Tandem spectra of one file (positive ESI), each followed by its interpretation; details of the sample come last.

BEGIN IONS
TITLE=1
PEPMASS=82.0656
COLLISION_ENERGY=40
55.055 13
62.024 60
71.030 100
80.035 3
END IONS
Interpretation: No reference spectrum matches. No confident formula. Small ions: 55.055 C4H7+. The spectrum may be mixed. Observed at 224 s.

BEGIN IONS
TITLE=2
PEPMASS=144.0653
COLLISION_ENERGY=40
68.050 11 C4H6N+ (C2H4O3 lost)
68.982 9
71.049 5 C4H7O+ (C2H3NO2 lost)
74.024 6 C2H4NO2+ (C4H6O lost)
78.042 4
84.960 14
86.993 7
96.052 9
98.060 100 C5H8NO+ (CH2O2 lost)
98.096 5
99.044 12 C5H7O2+ (CH3NO lost)
99.063 5
103.055 5
115.055 8
116.016 13
117.039 10
117.070 36
135.050 5
END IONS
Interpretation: Tentative composition C6H10NO3+. May be an in-source fragment. Observed at 163 s.

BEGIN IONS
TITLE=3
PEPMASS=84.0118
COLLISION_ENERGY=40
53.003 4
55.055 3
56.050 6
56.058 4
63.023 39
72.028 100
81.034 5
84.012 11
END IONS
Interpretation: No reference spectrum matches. No confident formula. The spectrum may be mixed. Observed at 202 s.

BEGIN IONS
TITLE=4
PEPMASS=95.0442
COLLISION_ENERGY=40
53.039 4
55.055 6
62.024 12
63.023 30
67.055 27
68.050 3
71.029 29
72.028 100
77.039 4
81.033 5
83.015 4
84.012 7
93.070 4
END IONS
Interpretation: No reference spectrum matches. No confident formula. The spectrum may be mixed. Observed at 157 s.

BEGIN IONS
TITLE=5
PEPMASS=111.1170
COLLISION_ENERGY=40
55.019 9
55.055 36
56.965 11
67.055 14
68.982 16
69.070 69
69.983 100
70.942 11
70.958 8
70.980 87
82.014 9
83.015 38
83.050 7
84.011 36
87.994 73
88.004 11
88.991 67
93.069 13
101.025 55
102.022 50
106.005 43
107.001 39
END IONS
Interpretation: Composition C8H15+; not identified further. May be an in-source fragment. Much of the strong signal is not assigned to this ion. The spectrum may be mixed. Observed at 149 s.

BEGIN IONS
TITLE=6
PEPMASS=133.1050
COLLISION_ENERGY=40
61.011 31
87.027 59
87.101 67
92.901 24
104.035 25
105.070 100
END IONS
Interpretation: Tentative composition C6H14NO2+. The selected precursor is its M+1 isotope peak. Observed at 154 s.

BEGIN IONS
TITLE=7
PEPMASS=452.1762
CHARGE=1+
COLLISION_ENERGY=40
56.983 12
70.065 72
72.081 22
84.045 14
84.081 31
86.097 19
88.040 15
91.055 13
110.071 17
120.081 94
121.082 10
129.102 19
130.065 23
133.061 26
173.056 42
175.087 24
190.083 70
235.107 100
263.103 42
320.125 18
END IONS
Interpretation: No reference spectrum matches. No confident formula. Small ions: 173.056 C6H9N2O4+, 130.065 C9H8N+, 129.102 C6H13N2O+, 120.081 C8H10N+, 110.071 C5H8N3+, 91.055 C7H7+, 88.040 C3H6NO2+, 86.097 C5H12N+, 70.065 C4H8N+. Often a marker: 130.065 (indole methylene), 120.081 (phenylalanine immonium), 110.071 (histidine immonium); isomers are possible. Observed at 146 s.

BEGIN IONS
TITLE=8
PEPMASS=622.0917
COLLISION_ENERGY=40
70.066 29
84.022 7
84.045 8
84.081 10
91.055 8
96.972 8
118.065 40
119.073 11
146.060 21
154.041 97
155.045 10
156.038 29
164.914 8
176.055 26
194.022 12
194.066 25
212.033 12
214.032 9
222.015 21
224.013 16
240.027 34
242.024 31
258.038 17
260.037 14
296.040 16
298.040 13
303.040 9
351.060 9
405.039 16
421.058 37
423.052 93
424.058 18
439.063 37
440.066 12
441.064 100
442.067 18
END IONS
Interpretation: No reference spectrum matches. No confident formula. Small ions: 118.065 C8H8N+, 84.081 C5H10N+, 70.066 C4H8N+. Often a marker: 70.066 (proline immonium); isomers are possible. Observed at 164 s.

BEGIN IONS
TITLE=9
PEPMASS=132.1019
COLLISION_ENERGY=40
61.011 4
69.071 5 C5H9+ (CH5NO2 lost)
86.097 100 C5H12N+ (CH2O2 lost)
87.027 4
87.100 8
90.904 5
105.070 6
END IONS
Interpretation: Tentative composition C6H14NO2+. The call may need more than this one scan. Observed at 195 s.
Chance of each structure for C6H13NO2 [M+H]+: Leucine, CC(C)CC(N)C(=O)O (40%) | Isoleucine, CCC(C)C(N)C(=O)O (6%) | something else (54%)

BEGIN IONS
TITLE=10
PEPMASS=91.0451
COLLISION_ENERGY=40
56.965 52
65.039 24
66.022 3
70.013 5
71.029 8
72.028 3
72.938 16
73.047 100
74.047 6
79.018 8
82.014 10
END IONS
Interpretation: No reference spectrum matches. No confident formula. The spectrum may be mixed. Observed at 135 s.

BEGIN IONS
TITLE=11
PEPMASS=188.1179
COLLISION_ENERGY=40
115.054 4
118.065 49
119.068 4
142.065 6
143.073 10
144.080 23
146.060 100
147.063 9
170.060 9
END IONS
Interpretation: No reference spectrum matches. No confident formula. Small ions: 144.080 C10H10N+, 142.065 C10H8N+, 118.065 C8H8N+. The spectrum may be mixed. Observed at 161 s.

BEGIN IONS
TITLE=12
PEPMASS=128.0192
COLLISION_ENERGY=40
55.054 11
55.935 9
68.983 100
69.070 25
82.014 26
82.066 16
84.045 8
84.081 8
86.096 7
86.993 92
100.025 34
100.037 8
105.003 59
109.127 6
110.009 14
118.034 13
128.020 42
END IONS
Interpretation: Likely magnesium adduct ion: MgC3H6NO3+. Observed at 166 s.

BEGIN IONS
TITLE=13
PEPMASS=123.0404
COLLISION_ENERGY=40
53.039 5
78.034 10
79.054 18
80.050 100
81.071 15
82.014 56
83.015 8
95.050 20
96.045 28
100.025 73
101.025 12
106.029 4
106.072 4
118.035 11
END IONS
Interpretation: Likely magnesium adduct ion: MgC4H7N2O+. Observed at 177 s.

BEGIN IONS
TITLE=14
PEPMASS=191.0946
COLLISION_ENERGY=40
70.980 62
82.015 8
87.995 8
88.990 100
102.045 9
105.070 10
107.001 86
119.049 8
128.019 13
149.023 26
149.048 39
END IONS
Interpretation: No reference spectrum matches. No confident formula. Mass differences fit C3H6 to 149.048. Observed at 190 s.

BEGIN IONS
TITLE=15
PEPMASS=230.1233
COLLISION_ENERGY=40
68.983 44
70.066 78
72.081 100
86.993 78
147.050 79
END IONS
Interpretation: Tentative composition C7H20NO7+. Observed at 182 s.

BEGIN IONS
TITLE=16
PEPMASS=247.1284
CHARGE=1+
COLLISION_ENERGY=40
69.070 10 C5H9+
70.029 10 C3H4NO+
85.040 4
86.097 100 C5H12N+
87.100 4
88.040 62 C3H6NO2+
98.024 4
110.024 15 C5H4NO2+
113.108 12 C6H13N2+
132.102 67 C6H14NO2+
133.105 3
141.102 26 C7H13N2O+
156.101 6 C8H14NO2+ (C2H5NO3 lost)
166.086 20 C9H12NO2+ (CH7NO3 lost)
183.113 10 C9H15N2O2+ (CH2O2 + H2O lost)
184.095 3
187.107 20 C8H15N2O3+ (C2H4O2 lost)
201.123 64 C9H17N2O3+ (CH2O2 lost)
202.127 5
212.091 30 C10H14NO4+ (H2O + NH3 lost)
213.095 3
229.118 16 C10H17N2O4+ (H2O lost)
247.128 34 precursor
END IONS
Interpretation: Likely formula C10H18N2O5 ([M+H]+, ion C10H19N2O5+). Observed at 147 s.
Chance of each structure for C10H18N2O5 [M+H]+: Asp-Ile, CCC(C)C(NC(=O)C(N)CC(=O)O)C(=O)O (23%) | aspartylleucine, CC(C)CC(NC(=O)C(N)CC(=O)O)C(=O)O (15%) | something else (62%)

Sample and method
Species: Homo sapiens
Mass spectrometer: Thermo Q Exactive HF-X Orbitrap
Run details: method: positive ion mode; material: gastric cancer cells; strain: SNU-668 Erastin-resistant; genotype: non-targeting control shRNA; treatment: Control; sample source: NC5
Data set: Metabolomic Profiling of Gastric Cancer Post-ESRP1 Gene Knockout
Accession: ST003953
